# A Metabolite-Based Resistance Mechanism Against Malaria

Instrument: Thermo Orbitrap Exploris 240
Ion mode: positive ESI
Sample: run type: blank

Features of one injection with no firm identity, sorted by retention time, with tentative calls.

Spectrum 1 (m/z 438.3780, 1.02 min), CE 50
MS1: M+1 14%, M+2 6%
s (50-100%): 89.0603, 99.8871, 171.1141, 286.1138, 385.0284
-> Ion formula C23H52NO6+; adduct and structure open. This scan alone may not settle the call. Much of the strong signal is not assigned to this ion.

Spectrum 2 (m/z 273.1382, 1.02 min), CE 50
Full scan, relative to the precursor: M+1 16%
s (50-100%): 180.0810 [C13H10N+ (C6H7N lost)] | m (15-50%): 75.9342, 167.0736 [C12H9N+•], 273.1370 [C19H17N2+ (precursor)]
-> Ion formula probably C19H17N2+. This scan alone may not settle the call. Confidence 0.83.
Candidates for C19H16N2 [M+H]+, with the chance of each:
  N,N'-diphenylbenzenecarboximidamide, c1ccc(N=C(Nc2ccccc2)c2ccccc2)cc1: 0.08
  N-(benzhydrylideneamino)aniline, c1ccc(NN=C(c2ccccc2)c2ccccc2)cc1: 0.03
  other: 0.89

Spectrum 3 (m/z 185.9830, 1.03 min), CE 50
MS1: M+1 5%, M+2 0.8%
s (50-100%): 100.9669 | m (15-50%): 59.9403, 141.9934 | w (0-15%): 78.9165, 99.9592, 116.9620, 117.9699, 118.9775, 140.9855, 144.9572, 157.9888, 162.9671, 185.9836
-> Reads as inorganic or metal-containing ion. Confidence 0.80.

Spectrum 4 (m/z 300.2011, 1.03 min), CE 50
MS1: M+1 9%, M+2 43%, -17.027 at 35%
s (50-100%): 89.0599 [C4H9O2+] | m (15-50%): 72.9252, 89.0296, 119.0965, 133.0859 [C6H13O3+], 282.8437
-> Tentatively Hexaethylene glycol, OCCOCCOCCOCCOCCOCCO (C12H26O7, [M+NH4]+). Confidence 0.56.
Candidates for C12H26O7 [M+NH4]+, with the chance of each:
  Hexaethylene glycol, OCCOCCOCCOCCOCCOCCO: 0.56
  other: 0.44

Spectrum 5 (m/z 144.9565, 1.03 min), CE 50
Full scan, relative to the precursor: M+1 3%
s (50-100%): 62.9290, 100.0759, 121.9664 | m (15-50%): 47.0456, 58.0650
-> Reads as inorganic or metal-containing ion. Confidence 0.80.

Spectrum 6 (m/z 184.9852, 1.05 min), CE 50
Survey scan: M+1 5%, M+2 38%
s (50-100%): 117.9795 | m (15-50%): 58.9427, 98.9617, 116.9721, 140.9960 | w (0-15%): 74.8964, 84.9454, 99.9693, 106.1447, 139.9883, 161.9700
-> Reads as inorganic or metal-containing ion. Confidence 0.80.

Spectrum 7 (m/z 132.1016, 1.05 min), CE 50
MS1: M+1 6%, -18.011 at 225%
s (50-100%): 86.0962 [C5H12N+ (CH2O2 lost)] | w (0-15%): 43.9050, 44.0495 [C2H6N+ (C4H8O2 lost)], 69.0700 [C5H9+ (CH5NO2 lost)]
-> Likely Leucine, CC(C)CC(N)C(=O)O or a close isomer (C6H13NO2, [M+H]+). Class: Carboxylic acids and derivatives. Confidence 0.82.
Candidates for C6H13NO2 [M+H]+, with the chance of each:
  Leucine, CC(C)CC(N)C(=O)O: 0.82
  other: 0.18

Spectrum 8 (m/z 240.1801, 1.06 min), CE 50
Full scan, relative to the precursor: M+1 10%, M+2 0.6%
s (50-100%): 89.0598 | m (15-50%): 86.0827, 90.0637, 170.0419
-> Ion formula C10H26NO5+; adduct and structure open. This scan alone may not settle the call. Much of the strong signal is not assigned to this ion.

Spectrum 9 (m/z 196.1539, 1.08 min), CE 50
s (50-100%): 45.0334 [C2H5O+], 46.0651, 90.0632 | m (15-50%): 46.0370, 137.9124
-> Ion formula probably C8H22NO4+. This scan alone may not settle the call. Confidence 0.77. The spectrum may be mixed.

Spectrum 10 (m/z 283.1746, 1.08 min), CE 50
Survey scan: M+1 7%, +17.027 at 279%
s (50-100%): 89.0598 [C4H9O2+] | m (15-50%): 60.9705, 67.9829, 133.0857 [C6H13O3+], 135.8349, 198.1556, 202.1147, 218.8193
-> Tentatively Hexaethylene glycol, OCCOCCOCCOCCOCCOCCO (C12H26O7, [M+H]+). Class: Organooxygen compounds. Confidence 0.62.
Candidates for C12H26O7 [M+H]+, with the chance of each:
  Hexaethylene glycol, OCCOCCOCCOCCOCCOCCO: 0.62
  other: 0.38

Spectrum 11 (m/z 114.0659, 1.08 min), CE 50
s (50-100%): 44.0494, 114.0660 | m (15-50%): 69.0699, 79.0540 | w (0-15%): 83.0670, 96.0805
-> Ion formula probably C4H8N3O+. The spectrum may be mixed.

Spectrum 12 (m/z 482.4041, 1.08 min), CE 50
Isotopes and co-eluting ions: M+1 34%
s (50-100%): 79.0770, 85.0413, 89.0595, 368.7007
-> Ion formula C25H56NO7+; adduct and structure open. This scan alone may not settle the call. Much of the strong signal is not assigned to this ion.

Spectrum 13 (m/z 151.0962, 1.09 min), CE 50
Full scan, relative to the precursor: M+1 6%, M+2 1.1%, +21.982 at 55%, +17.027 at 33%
s (50-100%): 45.0335 [C2H5O+] | m (15-50%): 42.0338, 89.0599 [C4H9O2+ (C2H6O2 lost)] | w (0-15%): 67.0096, 81.9108
-> Tentatively Triethylene glycol, OCCOCCOCCO (C6H14O4, [M+H]+). Class: Organooxygen compounds. Confidence 0.55.
Candidates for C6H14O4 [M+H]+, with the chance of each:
  Triethylene glycol, OCCOCCOCCO: 0.55
  other: 0.45

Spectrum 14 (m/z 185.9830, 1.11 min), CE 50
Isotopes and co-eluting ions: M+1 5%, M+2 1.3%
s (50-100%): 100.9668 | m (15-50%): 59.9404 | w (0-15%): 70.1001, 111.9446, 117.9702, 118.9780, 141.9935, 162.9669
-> Reads as inorganic or metal-containing ion. Confidence 0.80.

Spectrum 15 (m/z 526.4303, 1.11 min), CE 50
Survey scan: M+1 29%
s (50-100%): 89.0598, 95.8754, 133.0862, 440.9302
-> Ion formula C27H60NO8+; adduct and structure open. This scan alone may not settle the call. Much of the strong signal is not assigned to this ion.
